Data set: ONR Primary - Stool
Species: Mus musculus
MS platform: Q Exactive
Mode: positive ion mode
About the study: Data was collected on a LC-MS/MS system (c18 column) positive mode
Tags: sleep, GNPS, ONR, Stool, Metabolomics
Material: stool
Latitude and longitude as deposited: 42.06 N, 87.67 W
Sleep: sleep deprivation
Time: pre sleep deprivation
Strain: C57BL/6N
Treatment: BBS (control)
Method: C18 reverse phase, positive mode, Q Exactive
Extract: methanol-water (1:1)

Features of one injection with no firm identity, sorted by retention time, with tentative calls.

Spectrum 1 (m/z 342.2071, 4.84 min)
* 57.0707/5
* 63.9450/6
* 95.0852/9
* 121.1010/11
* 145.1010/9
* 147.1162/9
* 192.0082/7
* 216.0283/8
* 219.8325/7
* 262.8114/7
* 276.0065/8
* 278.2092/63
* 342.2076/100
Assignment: Low-mass fragments fit 147.1162 C11H15+, 145.1010 C11H13+, 121.1010 C9H13+, 95.0852 C7H11+.

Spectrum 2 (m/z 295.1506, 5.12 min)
* 67.0545/5 [C5H7+]
* 69.0703/9 [C5H9+]
* 81.0698/5 [C6H9+]
* 93.0697/6 [C7H9+]
* 95.0855/11 [C7H11+]
* 99.0810/3 [C6H11O+]
* 109.1008/5 [C8H13+]
* 135.1166/5 [C10H15+]
* 137.0957/5 [C9H13O+]
* 211.7765/3
* 249.2205/3
* 250.7846/3
* 277.2143/6
* 295.1505/100 [C14H24NaO5+ (precursor)]
Assignment: Ion formula probably C14H24NaO5+. Another ion of the same compound would help confirm this.

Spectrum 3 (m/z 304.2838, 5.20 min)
* 56.0499/11 [C3H6N+]
* 57.0703/26 [C4H9+]
* 58.0656/6 [C3H8N+]
* 71.0859/27 [C5H11+]
* 74.0604/29 [C3H8NO+]
* 82.1187/6
* 85.1012/5 [C6H13+]
* 86.0159/5
* 88.0757/9 [C4H10NO+]
* 122.0809/62 [C4H12NO3+]
* 180.1015/25
* 256.2627/8 [C16H34NO+]
* 304.2851/100 [C17H38NO3+ (precursor)]
Assignment: C17H38NO3+; most likely C17H37NO3 as [M+H]+. No structure assigned.
Candidates for C17H37NO3 [M+H]+, with the chance of each: N,N-bis(2-hydroxyethyl)tridecan-1-amine oxide, CCCCCCCCCCCCC[N+]([O-])(CCO)CCO (0.49); not listed (0.51)

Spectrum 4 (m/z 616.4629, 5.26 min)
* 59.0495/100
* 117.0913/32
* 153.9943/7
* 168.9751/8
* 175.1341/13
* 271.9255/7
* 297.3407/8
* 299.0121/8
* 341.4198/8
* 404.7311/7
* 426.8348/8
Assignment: Low-mass fragments fit 117.0913 C6H13O2+, 59.0495 C3H7O+.

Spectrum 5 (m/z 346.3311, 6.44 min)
* 56.0499/4 [C3H6N+]
* 58.0655/3 [C3H8N+]
* 71.0860/4 [C5H11+]
* 74.0602/16 [C3H8NO+]
* 77.1041/3
* 88.0757/23 [C4H10NO+]
* 122.0811/7 [C4H12NO3+]
* 169.8488/3
* 180.0716/4
* 190.7713/4
* 209.7807/4
* 298.3104/47 [C19H40NO+]
* 299.3135/4
* 346.3306/100 [C20H44NO3+ (precursor)]
Assignment: [M+H]+ of C20H43NO3; a weak lead is N,N-bis(2-hydroxyethyl)hexadecan-1-amine oxide, CCCCCCCCCCCCCCCC[N+]([O-])(CCO)CCO or something close to it.
Candidates for C20H43NO3 [M+H]+, with the chance of each: N,N-bis(2-hydroxyethyl)hexadecan-1-amine oxide, CCCCCCCCCCCCCCCC[N+]([O-])(CCO)CCO (0.59); not listed (0.41)

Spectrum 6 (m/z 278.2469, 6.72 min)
* 67.0545/8 [C5H7+]
* 69.0701/10 [C5H9+]
* 71.0858/9 [C5H11+]
* 80.9480/24
* 81.0702/10 [C6H9+]
* 91.9148/6
* 95.0854/24 [C7H11+]
* 109.1008/8 [C8H13+]
* 110.0600/32 [C6H8NO+]
* 120.1492/5
* 250.2542/8
* 278.2471/100 [C18H32NO+ (precursor)]
Assignment: Ion formula probably C18H32NO+.

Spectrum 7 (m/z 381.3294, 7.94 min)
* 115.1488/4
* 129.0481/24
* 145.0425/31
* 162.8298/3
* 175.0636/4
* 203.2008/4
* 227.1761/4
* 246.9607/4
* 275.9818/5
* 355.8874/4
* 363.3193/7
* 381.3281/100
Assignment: Precursor loses H2O to 363.3193. Low-mass fragments fit 115.1488 C8H19+.
